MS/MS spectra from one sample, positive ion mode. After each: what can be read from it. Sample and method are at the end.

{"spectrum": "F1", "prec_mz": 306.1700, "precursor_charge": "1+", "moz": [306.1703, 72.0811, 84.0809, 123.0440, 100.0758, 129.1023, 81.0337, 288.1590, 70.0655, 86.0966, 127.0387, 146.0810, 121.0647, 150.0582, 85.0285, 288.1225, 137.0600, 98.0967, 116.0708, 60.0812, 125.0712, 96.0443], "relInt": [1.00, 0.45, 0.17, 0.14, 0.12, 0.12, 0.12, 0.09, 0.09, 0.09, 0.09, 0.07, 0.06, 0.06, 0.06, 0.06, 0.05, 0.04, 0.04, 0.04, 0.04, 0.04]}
Tentative composition C17H24NO4+. Estimated probability 0.59. Retention time: 59 s.
Peak formulas, by exact mass: 306.1703 C17H24NO4+ precursor | 288.1590 C17H22NO3+ loss of H2O | 146.0810 C6H12NO3+ | 137.0600 C8H9O2+ | 127.0387 C6H7O3+ | 123.0440 C7H7O2+ | 121.0647 C8H9O+ | 116.0708 C5H10NO2+ | 100.0758 C5H10NO+ | 98.0967 C6H12N+ | 96.0443 C5H6NO+ | 86.0966 C5H12N+ | 85.0285 C4H5O2+ | 84.0809 C5H10N+ | 81.0337 C5H5O+ | 72.0811 C4H10N+ | 70.0655 C4H8N+ | 60.0812 C3H10N+

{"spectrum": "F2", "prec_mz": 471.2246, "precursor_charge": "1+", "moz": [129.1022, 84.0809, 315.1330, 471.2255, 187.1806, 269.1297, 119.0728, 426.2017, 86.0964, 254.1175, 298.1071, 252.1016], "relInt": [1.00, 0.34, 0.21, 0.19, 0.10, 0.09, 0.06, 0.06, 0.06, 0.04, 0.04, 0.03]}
C24H31N4O6+; most likely C24H30N4O6 as [M+H]+. No structure assigned. Class: Carboxylic acids and derivatives. Estimated probability 0.83. Retention time: 59 s.
Peak formulas, by exact mass: 471.2255 C24H31N4O6+ precursor | 426.2017 C23H28N3O5+ loss of CH3NO | 315.1330 C17H19N2O4+ | 269.1297 C16H17N2O2+ | 254.1175 C16H16NO2+ | 187.1806 C10H23N2O+ | 129.1022 C6H13N2O+ | 86.0964 C5H12N+ | 84.0809 C5H10N+

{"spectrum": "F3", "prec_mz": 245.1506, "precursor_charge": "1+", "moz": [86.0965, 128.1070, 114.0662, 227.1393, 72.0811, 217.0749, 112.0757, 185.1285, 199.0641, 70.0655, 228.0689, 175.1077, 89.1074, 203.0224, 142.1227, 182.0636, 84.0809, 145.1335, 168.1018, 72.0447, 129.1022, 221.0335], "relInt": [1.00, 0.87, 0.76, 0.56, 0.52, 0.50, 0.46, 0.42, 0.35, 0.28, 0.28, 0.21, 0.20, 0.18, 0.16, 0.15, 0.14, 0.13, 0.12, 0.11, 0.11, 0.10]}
Tentative composition C11H21N2O4+. A better scan would help confirm this. Estimated probability 0.61. Retention time: 62 s.
Peak formulas, by exact mass: 227.1393 C11H19N2O3+ loss of H2O | 185.1285 C9H17N2O2+ loss of C2H4O2 | 175.1077 C7H15N2O3+ loss of C4H6O | 168.1018 C9H14NO2+ loss of C2H7NO2 | 145.1335 C7H17N2O+ | 142.1227 C8H16NO+ | 129.1022 C6H13N2O+ | 128.1070 C7H14NO+ | 112.0757 C6H10NO+ | 89.1074 C4H13N2+ | 86.0965 C5H12N+ | 84.0809 C5H10N+ | 72.0811 C4H10N+ | 72.0447 C3H6NO+ | 70.0655 C4H8N+

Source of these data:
Organism or sample type: Homo sapiens
Instrument: Q Exactive
Clinical group: healthy
Material: feces
Method: C18 positive ESI, Q Exactive
Extract: ethanol-water (9:1)
Study: Amerindians UrbanizationGradient
